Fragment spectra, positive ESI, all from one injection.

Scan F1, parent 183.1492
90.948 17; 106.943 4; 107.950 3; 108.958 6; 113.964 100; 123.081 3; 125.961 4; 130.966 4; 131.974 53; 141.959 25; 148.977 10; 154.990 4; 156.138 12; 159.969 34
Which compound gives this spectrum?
Ion formula probably C10H19N2O+. Another ion of the same compound would help confirm this. Some main peaks are unassigned, so the spectrum may be mixed. tR 3.6 min.

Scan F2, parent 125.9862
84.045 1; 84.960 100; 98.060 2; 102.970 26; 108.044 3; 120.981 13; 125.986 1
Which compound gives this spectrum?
Reads as calcium adduct ion (CaC3H4NO2+). Confidence 0.65. tR 4.1 min.

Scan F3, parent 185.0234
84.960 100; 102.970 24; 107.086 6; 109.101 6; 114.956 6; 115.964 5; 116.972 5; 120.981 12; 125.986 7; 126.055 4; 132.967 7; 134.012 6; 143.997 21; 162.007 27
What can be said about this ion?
Reads as calcium adduct ion (CaC5H9N2O3+). Confidence 0.93. tR 3.5 min.

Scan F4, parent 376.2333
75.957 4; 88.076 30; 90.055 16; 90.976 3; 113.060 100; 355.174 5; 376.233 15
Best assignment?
Ion formula C18H34NO7+; adduct and structure open. This scan alone may not settle the call. Confidence 0.91. tR 3.9 min.
Assigned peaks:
  113.060 C6H9O2+
  376.233 C18H34NO7+ (precursor)

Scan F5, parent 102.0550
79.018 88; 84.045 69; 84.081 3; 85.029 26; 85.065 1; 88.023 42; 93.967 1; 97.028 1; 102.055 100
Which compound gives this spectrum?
Ion C4H8NO2+, likely [M+H]+ of C4H7NO2; structure open. tR 3.9 min.

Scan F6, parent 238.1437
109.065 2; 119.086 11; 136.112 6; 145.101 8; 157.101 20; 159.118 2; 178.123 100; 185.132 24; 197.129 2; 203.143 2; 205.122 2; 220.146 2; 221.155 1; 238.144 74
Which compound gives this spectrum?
Ion C13H20NO3+, likely [M+H]+ of C13H19NO3; structure open. Confidence 0.70. tR 3.8 min.
Possible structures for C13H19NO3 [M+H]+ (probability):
  CC(=O)OC1CCC23CCCN2C(=O)CC1C3: 9%
  (11-oxo-1-azatricyclo[6.3.1.04,12]dodecan-6-yl) acetate, CC(=O)OC1CC2CCC(=O)N3CCC(C1)C23: 5%
  COC(=O)C12CCCN3CCC(C(=O)CC1)C32: 3%
  none of these: 83%
Assigned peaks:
  119.086 C9H11+ (loss of C4H9NO3)
  136.112 C9H14N+ (loss of C4H6O3)
  145.101 C11H13+ (loss of C2H7NO3)
  157.101 C12H13+ (loss of CH7NO3)
  178.123 C11H16NO+ (loss of C2H4O2)
  238.144 C13H20NO3+ (precursor)

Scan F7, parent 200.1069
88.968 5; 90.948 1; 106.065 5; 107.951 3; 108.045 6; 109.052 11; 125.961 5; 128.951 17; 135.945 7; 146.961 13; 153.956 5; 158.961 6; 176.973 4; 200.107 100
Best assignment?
Ion C13H14NO+, likely [M+H]+ of C13H13NO; structure open. tR 3.9 min.

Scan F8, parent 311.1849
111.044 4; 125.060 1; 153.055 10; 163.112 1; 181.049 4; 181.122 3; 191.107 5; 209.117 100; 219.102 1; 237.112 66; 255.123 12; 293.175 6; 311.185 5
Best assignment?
Ion formula probably C17H27O5+. Confidence 0.83. tR 4.2 min.
Assigned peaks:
  153.055 C8H9O3+ (loss of C9H18O2)
  181.049 C9H9O4+ (loss of C8H18O)
  191.107 C12H15O2+ (loss of C5H12O3)
  209.117 C12H17O3+ (loss of C5H10O2)
  237.112 C13H17O4+ (loss of C4H10O)
  255.123 C13H19O5+ (loss of C4H8)
  293.175 C17H25O4+ (loss of H2O)
  311.185 C17H27O5+ (precursor)

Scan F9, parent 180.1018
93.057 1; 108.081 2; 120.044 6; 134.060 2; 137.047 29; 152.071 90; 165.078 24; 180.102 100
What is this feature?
Tentatively ethyl 4-(methylamino)benzoate, CCOC(=O)c1ccc(NC)cc1 (C10H13NO2, [M+H]+). Confidence 0.54. tR 3.6 min.
Possible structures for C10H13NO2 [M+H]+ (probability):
  ethyl 4-(methylamino)benzoate, CCOC(=O)c1ccc(NC)cc1: 54%
  none of these: 46%
Assigned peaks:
  120.044 C7H6NO+ (loss of C3H8O)
  137.047 C7H7NO2+•
  152.071 C8H10NO2+ (loss of C2H4)
  165.078 C9H11NO2+•
  180.102 C10H14NO2+ (precursor)

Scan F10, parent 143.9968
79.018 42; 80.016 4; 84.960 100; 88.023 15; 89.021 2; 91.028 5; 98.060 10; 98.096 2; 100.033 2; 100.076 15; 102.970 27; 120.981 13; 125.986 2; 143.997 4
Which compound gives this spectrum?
Reads as calcium adduct ion (CaC3H6NO3+). Confidence 0.58. tR 3.6 min.

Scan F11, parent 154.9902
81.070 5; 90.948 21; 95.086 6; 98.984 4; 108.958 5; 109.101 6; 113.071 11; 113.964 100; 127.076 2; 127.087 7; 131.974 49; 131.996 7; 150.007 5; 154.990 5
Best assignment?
Likely inorganic or metal-containing ion. Confidence 0.80. tR 3.6 min.

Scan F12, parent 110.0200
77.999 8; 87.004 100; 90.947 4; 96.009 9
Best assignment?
Reads as magnesium adduct ion (MgC2H4N3O+). Confidence 0.92. tR 3.4 min.

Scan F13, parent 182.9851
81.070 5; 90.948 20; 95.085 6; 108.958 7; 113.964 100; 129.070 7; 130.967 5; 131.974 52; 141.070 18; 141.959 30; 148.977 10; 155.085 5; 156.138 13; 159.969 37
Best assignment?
Likely inorganic or metal-containing ion. Confidence 0.80. tR 3.4 min.

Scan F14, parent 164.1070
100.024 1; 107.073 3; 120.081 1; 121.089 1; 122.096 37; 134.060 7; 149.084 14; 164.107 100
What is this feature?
[M+H]+ of C10H13NO, probably 1-[4-(dimethylamino)phenyl]ethanone, CC(=O)c1ccc(N(C)C)cc1. Confidence 0.72. tR 3.2 min.
Possible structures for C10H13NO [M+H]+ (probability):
  1-[4-(dimethylamino)phenyl]ethanone, CC(=O)c1ccc(N(C)C)cc1: 72%
  1-[3-(dimethylamino)phenyl]ethanone, CC(=O)c1cccc(N(C)C)c1: 6%
  none of these: 22%
Assigned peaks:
  122.096 C8H12N+ (loss of C2H2O)
  134.060 C8H8NO+ (loss of C2H6)
  149.084 C9H11NO+•
  164.107 C10H14NO+ (precursor)

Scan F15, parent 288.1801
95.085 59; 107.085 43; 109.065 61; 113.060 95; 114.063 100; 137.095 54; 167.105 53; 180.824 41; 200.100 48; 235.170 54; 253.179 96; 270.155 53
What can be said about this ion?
Ion formula C14H26NO5+; adduct and structure open. This scan alone may not settle the call. tR 3.2 min.

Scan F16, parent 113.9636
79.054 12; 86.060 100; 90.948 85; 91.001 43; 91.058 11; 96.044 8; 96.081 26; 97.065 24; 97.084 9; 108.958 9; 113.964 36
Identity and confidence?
Unassigned. tR 3.7 min.

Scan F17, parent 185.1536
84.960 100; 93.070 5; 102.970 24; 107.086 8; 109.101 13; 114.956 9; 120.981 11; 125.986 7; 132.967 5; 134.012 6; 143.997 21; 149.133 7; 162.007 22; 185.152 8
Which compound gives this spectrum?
Ion C11H21O2+, likely [M+H]+ of C11H20O2; structure open. Some main peaks are unassigned, so the spectrum may be mixed. tR 3.5 min.

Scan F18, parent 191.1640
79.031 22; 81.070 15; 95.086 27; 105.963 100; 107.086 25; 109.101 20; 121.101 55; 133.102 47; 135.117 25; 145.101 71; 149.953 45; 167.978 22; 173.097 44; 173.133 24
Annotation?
No annotation. tR 3.3 min.

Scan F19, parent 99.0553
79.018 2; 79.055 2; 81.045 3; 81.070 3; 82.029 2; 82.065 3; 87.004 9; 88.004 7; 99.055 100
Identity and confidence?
Ion C4H7N2O+, likely [M+H]+ of C4H6N2O; structure open. tR 3.8 min.

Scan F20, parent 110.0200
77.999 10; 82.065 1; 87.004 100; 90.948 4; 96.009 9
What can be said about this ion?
Reads as magnesium adduct ion (MgC2H4N3O+). This scan alone may not settle the call. Confidence 0.90. tR 3.8 min.

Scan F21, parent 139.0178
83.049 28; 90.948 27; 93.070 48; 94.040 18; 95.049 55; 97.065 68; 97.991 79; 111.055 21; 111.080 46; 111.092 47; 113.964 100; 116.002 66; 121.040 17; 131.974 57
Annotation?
No confident match or formula. tR 3.8 min.

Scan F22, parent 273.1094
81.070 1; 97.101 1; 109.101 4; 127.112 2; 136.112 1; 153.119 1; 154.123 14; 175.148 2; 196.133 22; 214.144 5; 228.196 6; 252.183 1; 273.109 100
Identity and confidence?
Ion formula probably C14H18NaO4+. This scan alone may not settle the call. tR 3.6 min.

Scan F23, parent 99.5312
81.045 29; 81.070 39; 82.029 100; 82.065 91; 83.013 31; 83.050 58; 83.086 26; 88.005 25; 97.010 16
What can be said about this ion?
Unknown. tR 3.9 min.

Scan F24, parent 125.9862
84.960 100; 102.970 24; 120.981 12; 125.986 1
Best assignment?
Reads as calcium adduct ion (CaC3H4NO2+). Confidence 0.65. tR 3.2 min.

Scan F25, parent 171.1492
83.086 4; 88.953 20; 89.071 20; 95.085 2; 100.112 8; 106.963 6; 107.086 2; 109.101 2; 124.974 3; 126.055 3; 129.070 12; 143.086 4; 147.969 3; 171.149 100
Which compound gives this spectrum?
Ion C9H19N2O+, likely [M+H]+ of C9H18N2O; structure open. tR 3.2 min.

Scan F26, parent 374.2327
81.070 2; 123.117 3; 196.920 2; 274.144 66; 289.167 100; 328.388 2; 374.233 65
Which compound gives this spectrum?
Ion formula probably C22H32NO4+. Confidence 0.70. tR 3.6 min.
Assigned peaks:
  274.144 C16H20NO3+ (loss of C6H12O)
  289.167 C17H23NO3+•
  374.233 C22H32NO4+ (precursor)

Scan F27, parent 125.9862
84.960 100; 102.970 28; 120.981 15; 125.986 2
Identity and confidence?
Reads as calcium adduct ion (CaC3H4NO2+). Confidence 0.65. tR 3.6 min.

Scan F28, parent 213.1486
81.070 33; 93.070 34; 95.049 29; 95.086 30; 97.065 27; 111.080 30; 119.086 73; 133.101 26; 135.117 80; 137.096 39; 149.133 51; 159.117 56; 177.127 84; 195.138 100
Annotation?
Ion C12H21O3+, likely [M+H]+ of C12H20O3; structure open. Confidence 0.88. tR 3.3 min.
Assigned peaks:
  81.070 C6H9+ (loss of C6H12O3)
  93.070 C7H9+ (loss of C5H12O3)
  95.049 C6H7O+ (loss of C6H14O2)
  95.086 C7H11+ (loss of C5H10O3)
  97.065 C6H9O+ (loss of C6H12O2)
  111.080 C7H11O+ (loss of C5H10O2)
  119.086 C9H11+ (loss of C3H10O3)
  133.101 C10H13+ (loss of C2H8O3)
  135.117 C10H15+ (loss of C2H6O3)
  137.096 C9H13O+ (loss of C3H8O2)
  149.133 C11H17+ (loss of CH2O2 + H2O)
  159.117 C12H15+ (loss of 3 H2O)
  177.127 C12H17O+ (loss of 2 H2O)
  195.138 C12H19O2+ (loss of H2O)

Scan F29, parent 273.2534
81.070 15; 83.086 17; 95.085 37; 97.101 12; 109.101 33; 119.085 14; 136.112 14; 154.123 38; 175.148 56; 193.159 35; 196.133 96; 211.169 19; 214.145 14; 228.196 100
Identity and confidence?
Precursor loses C2H7N to 228.196. By mass alone: 97.101 C7H13+, 95.085 C7H11+, 83.086 C6H11+, 81.070 C6H9+. tR 3.7 min.

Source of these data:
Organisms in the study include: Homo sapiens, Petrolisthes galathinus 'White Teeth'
Instrument: Q Exactive
Method: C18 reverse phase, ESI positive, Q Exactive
Extract: methanol-water (1:1)
Project: phase2 1000 teeth
